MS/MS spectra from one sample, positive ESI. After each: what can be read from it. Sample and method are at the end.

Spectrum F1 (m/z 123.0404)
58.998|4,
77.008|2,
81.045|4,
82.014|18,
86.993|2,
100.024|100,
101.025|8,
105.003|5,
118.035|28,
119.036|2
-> Probably not a sample metabolite as such: magnesium adduct ion, MgC4H7N2O+. Observed at 0.2 min.

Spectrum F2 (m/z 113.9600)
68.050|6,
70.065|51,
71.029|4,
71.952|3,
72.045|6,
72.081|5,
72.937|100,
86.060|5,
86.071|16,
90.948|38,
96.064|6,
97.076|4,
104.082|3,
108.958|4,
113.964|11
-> Likely inorganic or metal-containing ion. Observed at 0.2 min.

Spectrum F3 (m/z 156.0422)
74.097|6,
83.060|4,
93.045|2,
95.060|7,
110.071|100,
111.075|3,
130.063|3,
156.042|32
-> Likely inorganic or metal-containing ion. This scan alone may not settle the call. Observed at 0.2 min.

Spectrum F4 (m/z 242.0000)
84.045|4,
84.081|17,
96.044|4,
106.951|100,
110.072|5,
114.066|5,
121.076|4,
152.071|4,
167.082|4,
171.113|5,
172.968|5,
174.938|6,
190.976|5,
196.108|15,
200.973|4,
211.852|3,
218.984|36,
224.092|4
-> Likely inorganic or metal-containing ion. This scan alone may not settle the call. Observed at 0.2 min.

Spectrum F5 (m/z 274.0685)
70.065|84 C4H8N+,
72.081|38 C4H10N+,
82.065|11 C5H8N+,
84.081|100 C5H10N+,
97.028|26 C5H5O2+,
112.087|13,
113.000|45 C3H6KO2+,
114.066|40,
121.028|49 C7H5O2+,
128.071|65 C6H10NO2+,
130.087|33 C6H12NO2+,
142.097|11,
167.035|13 C8H7O4+,
175.119|60,
197.044|12,
226.016|22,
238.119|24,
274.067|24 C9H17KNO6+ precursor
-> Tentatively Methyl 2-acetamido-2-deoxy-glucopyranoside, COC1OC(CO)C(O)C(O)C1NC(C)=O or a related isomer (C9H17NO6, [M+K]+). Another ion of the same compound would help confirm this. Observed at 0.3 min.

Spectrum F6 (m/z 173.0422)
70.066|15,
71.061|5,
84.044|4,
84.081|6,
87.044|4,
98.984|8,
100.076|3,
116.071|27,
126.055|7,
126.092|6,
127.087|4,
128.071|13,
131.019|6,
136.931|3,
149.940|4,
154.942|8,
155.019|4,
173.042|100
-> Fragments with one fitting formula: 87.044 C4H7O2+. No formula scored well. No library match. Observed at 0.3 min.

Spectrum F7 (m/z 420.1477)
52.038|1,
56.987|1,
84.081|1 C5H10N+,
124.063|1,
240.086|1,
250.879|1,
258.095|13 C9H17NNaO6+,
373.020|1,
403.138|1,
420.148|100 C15H27NNaO11+ precursor
-> Best ion formula, uncertain: C15H27NNaO11+. This scan alone may not settle the call. Observed at 0.3 min.
Ranked candidates for C15H27NO11 [M+Na]+: 12% COC1OC(CO)C(O)C(OC2OC(CO)C(O)C(O)C2O)C1NC(C)=O; 8% beta-Galp-(1->4)-GlcpNAc-OMe, COC1OC(CO)C(OC2OC(CO)C(O)C(O)C2O)C(O)C1NC(C)=O; 5% COCC1OC(O)C(NC(C)=O)C(OC2OC(CO)C(O)C(O)C2O)C1O; 4% C=C(N)COCC1OC(OC2(CO)OC(CO)C(O)C2O)C(O)C(O)C1O; 71% other

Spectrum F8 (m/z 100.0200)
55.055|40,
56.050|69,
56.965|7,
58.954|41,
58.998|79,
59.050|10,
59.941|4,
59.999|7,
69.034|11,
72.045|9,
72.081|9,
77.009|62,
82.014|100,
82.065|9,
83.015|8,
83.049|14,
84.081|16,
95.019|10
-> No formula scored well. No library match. Observed at 0.2 min.

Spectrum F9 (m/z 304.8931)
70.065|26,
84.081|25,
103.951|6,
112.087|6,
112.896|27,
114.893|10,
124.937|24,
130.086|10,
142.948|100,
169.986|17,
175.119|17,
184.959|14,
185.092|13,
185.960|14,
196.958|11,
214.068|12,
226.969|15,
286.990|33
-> Likely inorganic or metal-containing ion. This scan alone may not settle the call. Observed at 0.3 min.

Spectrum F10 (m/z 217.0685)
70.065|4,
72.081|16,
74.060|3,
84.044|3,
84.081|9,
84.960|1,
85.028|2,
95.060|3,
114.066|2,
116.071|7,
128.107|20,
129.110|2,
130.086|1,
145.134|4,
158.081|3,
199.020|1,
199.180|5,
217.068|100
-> Fragments with one fitting formula: 114.066 C4H8N3O+, 95.060 C5H7N2+, 84.044 C4H6NO+, 74.060 C3H8NO+, 70.065 C4H8N+. Possible markers: 70.065 (proline immonium). No formula scored well. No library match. Observed at 0.3 min.

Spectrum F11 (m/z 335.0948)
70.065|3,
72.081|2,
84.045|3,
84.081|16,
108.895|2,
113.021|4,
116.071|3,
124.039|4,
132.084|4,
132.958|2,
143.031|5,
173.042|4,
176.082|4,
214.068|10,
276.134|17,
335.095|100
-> Mass differences fit C6H10O5 to 173.042. Fragments with one fitting formula: 116.071 C5H10NO2+, 84.081 C5H10N+, 84.045 C4H6NO+, 72.081 C4H10N+, 70.065 C4H8N+. Possible markers: 84.081 (lysine or pipecolate immonium), 70.065 (proline immonium). No formula scored well. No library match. Observed at 0.3 min.

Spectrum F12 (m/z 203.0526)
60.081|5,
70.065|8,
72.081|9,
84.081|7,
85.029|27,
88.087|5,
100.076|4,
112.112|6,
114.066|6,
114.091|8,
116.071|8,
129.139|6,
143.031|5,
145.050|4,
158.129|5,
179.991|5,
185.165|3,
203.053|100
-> Mass differences fit C2H4O2 to 143.031. No formula scored well. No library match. Observed at 0.3 min.

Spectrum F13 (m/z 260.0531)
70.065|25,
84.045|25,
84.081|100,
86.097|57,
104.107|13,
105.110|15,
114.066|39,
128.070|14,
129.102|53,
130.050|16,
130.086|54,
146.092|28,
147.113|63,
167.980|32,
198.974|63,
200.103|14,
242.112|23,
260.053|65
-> Best ion formula, uncertain: C11H11NNaO5+. Another ion of the same compound would help confirm this. Observed at 0.3 min.

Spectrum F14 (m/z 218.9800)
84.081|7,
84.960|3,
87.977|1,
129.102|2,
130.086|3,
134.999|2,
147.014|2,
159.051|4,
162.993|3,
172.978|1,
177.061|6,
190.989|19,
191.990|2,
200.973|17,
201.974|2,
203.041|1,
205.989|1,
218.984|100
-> Likely inorganic or metal-containing ion. This scan alone may not settle the call. Observed at 0.2 min.

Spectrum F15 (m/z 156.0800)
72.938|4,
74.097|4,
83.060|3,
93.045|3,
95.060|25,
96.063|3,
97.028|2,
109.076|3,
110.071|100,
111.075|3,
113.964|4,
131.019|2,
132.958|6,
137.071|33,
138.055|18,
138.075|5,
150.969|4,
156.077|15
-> No formula scored well. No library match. Observed at 0.3 min.

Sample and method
Species: Rattus
Mass spectrometer: Q Exactive
Preparation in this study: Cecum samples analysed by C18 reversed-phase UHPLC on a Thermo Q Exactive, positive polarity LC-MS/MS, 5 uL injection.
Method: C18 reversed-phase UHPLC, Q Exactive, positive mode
Material: cecum
Dataset: SEED - Rat Cecum
